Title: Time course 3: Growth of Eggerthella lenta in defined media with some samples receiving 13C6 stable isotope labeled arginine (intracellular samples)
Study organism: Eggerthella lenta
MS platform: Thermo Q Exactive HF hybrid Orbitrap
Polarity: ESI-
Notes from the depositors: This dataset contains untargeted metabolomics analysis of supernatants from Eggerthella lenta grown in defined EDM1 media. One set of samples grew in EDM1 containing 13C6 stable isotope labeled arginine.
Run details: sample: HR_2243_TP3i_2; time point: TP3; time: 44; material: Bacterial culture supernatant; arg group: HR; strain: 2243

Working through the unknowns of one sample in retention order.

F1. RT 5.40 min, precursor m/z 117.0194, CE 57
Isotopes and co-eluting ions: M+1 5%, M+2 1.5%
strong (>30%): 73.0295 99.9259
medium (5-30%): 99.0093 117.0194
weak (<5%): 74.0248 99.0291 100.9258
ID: [M-H]- of C4H6O4, probably Succinic acid, O=C(O)CCC(=O)O.
Candidates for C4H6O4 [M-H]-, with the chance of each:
- Succinic acid, O=C(O)CCC(=O)O: 75%
- something else: 25%
Peaks:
- 117.0194 = C4H5O4- precursor
- 99.0093 = C4H3O3- loss of H2O
- 73.0295 = C3H5O2- loss of CO2

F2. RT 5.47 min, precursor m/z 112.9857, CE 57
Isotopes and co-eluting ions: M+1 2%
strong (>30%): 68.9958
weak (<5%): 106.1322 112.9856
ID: [M-H]- of C2HF3O2, probably Trifluoroacetic acid, O=C(O)C(F)(F)F. This scan alone may not settle the call.
Candidates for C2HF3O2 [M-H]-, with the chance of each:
- Trifluoroacetic acid, O=C(O)C(F)(F)F: 76%
- something else: 24%
Peaks:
- 112.9856 = C2F3O2- precursor
- 68.9958 = CF3- loss of CO2

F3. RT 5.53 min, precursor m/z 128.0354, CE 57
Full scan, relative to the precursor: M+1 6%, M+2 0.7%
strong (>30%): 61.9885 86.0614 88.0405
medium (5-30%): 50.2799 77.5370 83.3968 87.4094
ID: Tentative composition C5H6NO3-. Some main peaks are unassigned, so the spectrum may be mixed.

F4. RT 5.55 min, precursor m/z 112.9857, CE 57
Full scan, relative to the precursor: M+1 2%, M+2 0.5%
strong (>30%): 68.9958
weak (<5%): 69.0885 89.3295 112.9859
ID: [M-H]- of C2HF3O2; best candidate, uncertain: Trifluoroacetic acid, O=C(O)C(F)(F)F. Class: Carboxylic acids and derivatives. This scan alone may not settle the call.
Candidates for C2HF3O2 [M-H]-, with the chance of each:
- Trifluoroacetic acid, O=C(O)C(F)(F)F: 59%
- 2,2-difluoro-2-hydroxyacetyl fluoride, O=C(F)C(O)(F)F: 6%
- difluoromethyl carbonofluoridate, O=C(F)OC(F)F: 4%
- something else: 31%
Peaks:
- 112.9859 = C2F3O2- precursor
- 68.9958 = CF3- loss of CO2

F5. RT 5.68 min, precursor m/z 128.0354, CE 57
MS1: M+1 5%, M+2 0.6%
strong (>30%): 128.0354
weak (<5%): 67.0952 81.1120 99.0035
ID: Tentative composition C5H6NO3-.

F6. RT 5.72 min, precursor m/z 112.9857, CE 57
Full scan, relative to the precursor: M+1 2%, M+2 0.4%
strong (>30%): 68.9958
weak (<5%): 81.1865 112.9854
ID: [M-H]- of C2HF3O2, probably Trifluoroacetic acid, O=C(O)C(F)(F)F. Class: Carboxylic acids and derivatives. This scan alone may not settle the call.
Candidates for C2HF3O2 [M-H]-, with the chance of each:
- Trifluoroacetic acid, O=C(O)C(F)(F)F: 72%
- something else: 28%
Peaks:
- 112.9854 = C2F3O2- precursor
- 68.9958 = CF3- loss of CO2

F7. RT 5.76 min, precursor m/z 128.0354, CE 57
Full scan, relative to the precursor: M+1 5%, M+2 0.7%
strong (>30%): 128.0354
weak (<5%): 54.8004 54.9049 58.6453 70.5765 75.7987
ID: Ion formula C5H6NO3-; adduct and structure open. This scan alone may not settle the call.

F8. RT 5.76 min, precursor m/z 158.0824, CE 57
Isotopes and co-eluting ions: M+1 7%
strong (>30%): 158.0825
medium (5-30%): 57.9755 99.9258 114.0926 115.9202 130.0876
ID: Likely formula C7H13NO3 ([M-H]-, ion C7H12NO3-).
Candidates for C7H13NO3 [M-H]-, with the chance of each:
- 3-amino-5-methyl-2-oxohexanoic acid, CC(C)CC(N)C(=O)C(=O)O: 18%
- 2-formamido-4-methylpentanoic acid, CC(C)CC(NC=O)C(=O)O: 7%
- 2-(2-methylbutylamino)-2-oxoacetic acid, CCC(C)CNC(=O)C(=O)O: 6%
- 3-amino-4-methyl-2-oxohexanoic acid, CCC(C)C(N)C(=O)C(=O)O: 4%
- something else: 65%
Peaks:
- 158.0825 = C7H12NO3- precursor
- 130.0876 = C6H12NO2- loss of CO
- 114.0926 = C6H12NO- loss of CO2

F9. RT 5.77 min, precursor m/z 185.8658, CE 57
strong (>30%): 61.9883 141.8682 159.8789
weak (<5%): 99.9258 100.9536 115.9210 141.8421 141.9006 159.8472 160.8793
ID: Likely inorganic or metal-containing ion.

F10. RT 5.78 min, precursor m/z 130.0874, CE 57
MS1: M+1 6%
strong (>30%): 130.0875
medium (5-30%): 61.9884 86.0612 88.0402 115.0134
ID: Ion formula C6H12NO2-; adduct and structure open.

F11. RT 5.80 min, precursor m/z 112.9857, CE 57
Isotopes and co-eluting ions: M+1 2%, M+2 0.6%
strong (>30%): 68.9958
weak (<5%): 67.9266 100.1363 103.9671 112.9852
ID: [M-H]- of C2HF3O2, probably Trifluoroacetic acid, O=C(O)C(F)(F)F.
Candidates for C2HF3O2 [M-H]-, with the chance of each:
- Trifluoroacetic acid, O=C(O)C(F)(F)F: 76%
- something else: 24%
Peaks:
- 112.9852 = C2F3O2- precursor
- 68.9958 = CF3- loss of CO2

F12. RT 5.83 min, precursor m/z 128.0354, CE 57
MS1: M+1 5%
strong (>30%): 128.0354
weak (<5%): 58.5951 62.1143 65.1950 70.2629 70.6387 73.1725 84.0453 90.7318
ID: Ion formula C5H6NO3-; adduct and structure open. This scan alone may not settle the call.

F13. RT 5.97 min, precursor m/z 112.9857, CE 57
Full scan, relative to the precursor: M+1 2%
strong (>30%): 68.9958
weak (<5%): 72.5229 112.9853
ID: [M-H]- of C2HF3O2; best candidate, uncertain: Trifluoroacetic acid, O=C(O)C(F)(F)F. This scan alone may not settle the call.
Candidates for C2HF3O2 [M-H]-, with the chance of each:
- Trifluoroacetic acid, O=C(O)C(F)(F)F: 59%
- 2,2-difluoro-2-hydroxyacetyl fluoride, O=C(F)C(O)(F)F: 6%
- 3,3,4-trifluorodioxetane, FC1OOC1(F)F: 3%
- something else: 32%
Peaks:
- 112.9853 = C2F3O2- precursor
- 68.9958 = CF3- loss of CO2

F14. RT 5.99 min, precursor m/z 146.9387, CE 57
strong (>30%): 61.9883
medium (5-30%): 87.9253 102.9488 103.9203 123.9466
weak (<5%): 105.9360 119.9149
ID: Likely inorganic or metal-containing ion. The spectrum may be mixed.

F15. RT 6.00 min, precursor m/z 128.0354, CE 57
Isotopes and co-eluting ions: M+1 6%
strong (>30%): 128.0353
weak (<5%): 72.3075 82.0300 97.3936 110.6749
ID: Ion formula C5H6NO3-; adduct and structure open. This scan alone may not settle the call.
